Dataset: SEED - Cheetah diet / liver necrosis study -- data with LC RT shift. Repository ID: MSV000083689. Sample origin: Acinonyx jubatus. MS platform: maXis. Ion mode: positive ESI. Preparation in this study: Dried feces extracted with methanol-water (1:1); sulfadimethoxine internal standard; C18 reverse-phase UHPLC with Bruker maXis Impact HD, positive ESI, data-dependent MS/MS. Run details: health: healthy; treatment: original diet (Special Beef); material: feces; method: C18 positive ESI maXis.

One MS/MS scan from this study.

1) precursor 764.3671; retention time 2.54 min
m/z = 764.3685; height = 76; ion = precursor / m/z = 562.2939; height = 35; ion = C20H44N5O13+ / m/z = 561.2844; height = 66 / m/z = 560.2552; height = 21 / m/z = 545.2672; height = 11 / m/z = 544.2620; height = 39 / m/z = 526.2499; height = 12 / m/z = 459.1740; height = 11 / m/z = 448.2064; height = 25; ion = C17H30N5O9+ / m/z = 444.2119; height = 23 / m/z = 431.2135; height = 22 / m/z = 427.1834; height = 45 / m/z = 409.1755; height = 14 / m/z = 400.1895; height = 16 / m/z = 399.1881; height = 37 / m/z = 381.1776; height = 19 / m/z = 358.1819; height = 17 / m/z = 357.1782; height = 100 / m/z = 340.1468; height = 21 / m/z = 334.1623; height = 19 / m/z = 331.1287; height = 20 / m/z = 318.1265; height = 11; ion = C7H20N5O9+ / m/z = 316.1529; height = 17; ion = C14H18N7O2+ / m/z = 311.1719; height = 13 / m/z = 244.0924; height = 22; ion = C7H12N6O4+• / m/z = 229.1369; height = 11 / m/z = 228.1340; height = 53; ion = C8H16N6O2+• / m/z = 211.1089; height = 21; ion = C10H15N2O3+ / m/z = 205.1191; height = 15; ion = C8H17N2O4+ / m/z = 204.0877; height = 57 / m/z = 186.0767; height = 20; ion = C8H12NO4+ / m/z = 168.0664; height = 46; ion = C8H10NO3+ / m/z = 138.0556; height = 16; ion = C7H8NO2+ / m/z = 126.0555; height = 73; ion = C6H8NO2+ / m/z = 118.0868; height = 23; ion = C5H12NO2+ / m/z = 86.0976; height = 44; ion = C5H12N+
Which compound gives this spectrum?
Ion formula probably C31H54N7O15+.
